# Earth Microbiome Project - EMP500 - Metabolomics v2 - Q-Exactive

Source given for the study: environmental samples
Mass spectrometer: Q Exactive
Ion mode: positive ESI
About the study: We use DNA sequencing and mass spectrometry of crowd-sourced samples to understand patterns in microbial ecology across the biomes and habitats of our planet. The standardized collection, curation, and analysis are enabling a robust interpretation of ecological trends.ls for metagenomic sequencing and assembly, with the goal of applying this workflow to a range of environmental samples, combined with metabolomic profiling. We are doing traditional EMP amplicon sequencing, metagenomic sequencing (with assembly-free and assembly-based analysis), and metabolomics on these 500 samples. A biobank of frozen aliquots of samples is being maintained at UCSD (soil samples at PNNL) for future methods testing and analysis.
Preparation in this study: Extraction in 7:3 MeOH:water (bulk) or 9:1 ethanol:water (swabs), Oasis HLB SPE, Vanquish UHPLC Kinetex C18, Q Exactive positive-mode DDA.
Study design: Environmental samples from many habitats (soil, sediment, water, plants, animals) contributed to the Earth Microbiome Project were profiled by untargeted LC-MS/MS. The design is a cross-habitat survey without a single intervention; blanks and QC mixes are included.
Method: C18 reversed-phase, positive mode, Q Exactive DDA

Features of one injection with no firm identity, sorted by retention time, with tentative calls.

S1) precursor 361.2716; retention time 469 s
361.2712:100[C21H38NaO3+ (precursor)] 341.8318:4 336.7667:4 228.2069:3 151.0964:6 133.0864:6 132.9095:3 89.0597:11 85.1011:11[C6H13+] 71.0858:11[C5H11+] 60.0598:3 57.0703:10[C4H9+]
What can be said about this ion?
Tentative composition C21H38NaO3+. This ion alone may not settle the call. Confidence 0.53.

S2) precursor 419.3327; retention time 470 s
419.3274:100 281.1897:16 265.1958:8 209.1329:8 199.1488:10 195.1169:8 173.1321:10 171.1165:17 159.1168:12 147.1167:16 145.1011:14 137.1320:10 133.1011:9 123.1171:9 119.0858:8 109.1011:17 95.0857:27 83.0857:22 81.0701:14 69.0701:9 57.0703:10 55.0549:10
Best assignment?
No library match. No confident formula. Fragments with one fitting formula: 173.1321 C13H17+, 171.1165 C13H15+, 159.1168 C12H15+, 147.1167 C11H15+, 145.1011 C11H13+, 137.1320 C10H17+, 133.1011 C10H13+, 123.1171 C9H15+, 119.0858 C9H11+, 109.1011 C8H13+, 95.0857 C7H11+, 83.0857 C6H11+, 81.0701 C6H9+, 69.0701 C5H9+, 57.0703 C4H9+.

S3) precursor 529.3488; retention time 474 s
529.3510:52[C30H50NaO6+ (precursor)] 319.2242:100[C18H32NaO3+] 233.1149:26[C12H18NaO3+] 109.0418:5 81.0703:7[C6H9+] 58.0347:4
Identity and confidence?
C30H50NaO6+; most likely C30H50O6 as [M+Na]+. No structure assigned. A better scan would help confirm this. Confidence 0.78.
